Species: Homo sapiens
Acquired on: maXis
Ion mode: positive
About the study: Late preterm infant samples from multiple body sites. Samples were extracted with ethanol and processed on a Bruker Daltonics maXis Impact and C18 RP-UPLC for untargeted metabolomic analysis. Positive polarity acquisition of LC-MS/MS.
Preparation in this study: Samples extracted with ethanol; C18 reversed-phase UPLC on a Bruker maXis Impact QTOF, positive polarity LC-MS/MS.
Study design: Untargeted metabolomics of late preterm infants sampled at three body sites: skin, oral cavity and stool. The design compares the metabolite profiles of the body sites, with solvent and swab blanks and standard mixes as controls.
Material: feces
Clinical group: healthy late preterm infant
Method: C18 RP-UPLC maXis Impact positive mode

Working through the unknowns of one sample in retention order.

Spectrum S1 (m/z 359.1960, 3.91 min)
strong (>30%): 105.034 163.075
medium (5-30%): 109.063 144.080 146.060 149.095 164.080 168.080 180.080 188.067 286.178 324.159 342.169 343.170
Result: Ion formula probably C20H27N2O4+.
Peak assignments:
  342.169: C20H24NO4+ (loss of NH3)
  324.159: C20H22NO3+ (loss of H2O + NH3)
  286.178: C18H24NO2+ (loss of C2H3NO2)
  180.080: C13H10N+ (loss of C7H17NO4)
  168.080: C12H10N+ (loss of C8H17NO4)
  163.075: C10H11O2+ (loss of C10H16N2O2)
  149.095: C10H13O+
  146.060: C9H8NO+
  144.080: C10H10N+
  105.034: C7H5O+

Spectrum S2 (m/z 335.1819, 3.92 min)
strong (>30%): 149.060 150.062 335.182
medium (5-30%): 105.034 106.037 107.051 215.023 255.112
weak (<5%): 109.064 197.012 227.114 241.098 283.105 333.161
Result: Likely calcium adduct ion: CaC17H31N2S+.

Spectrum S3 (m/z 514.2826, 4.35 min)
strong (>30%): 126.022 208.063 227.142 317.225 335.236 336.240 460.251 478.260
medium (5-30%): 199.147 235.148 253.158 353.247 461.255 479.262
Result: Tentatively 7-oxo-taurodeoxycholate, CC(CCC(=O)NCCS(=O)(=O)O)C1CCC2C3C(=O)CC4CC(O)CCC4(C)C3CC(O)C12C (C26H43NO7S, [M+H]+). Likely class: Steroids and steroid derivatives.
Peak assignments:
  478.260: C26H40NO5S+ (loss of 2 H2O)
  460.251: C26H38NO4S+ (loss of 3 H2O)
  353.247: C24H33O2+ (loss of C2H11NO5S)
  335.236: C24H31O+ (loss of C2H13NO6S)
  317.225: C24H29+ (loss of C2H15NO7S)
  253.158: C18H21O+
  235.148: C18H19+
  227.142: C16H19O+
  208.063: C7H14NO4S+
  199.147: C15H19+
  126.022: C2H8NO3S+
Structure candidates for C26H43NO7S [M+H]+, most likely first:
  7-oxo-taurodeoxycholate, CC(CCC(=O)NCCS(=O)(=O)O)C1CCC2C3C(=O)CC4CC(O)CCC4(C)C3CC(O)C12C (52%)
  none of these (48%)
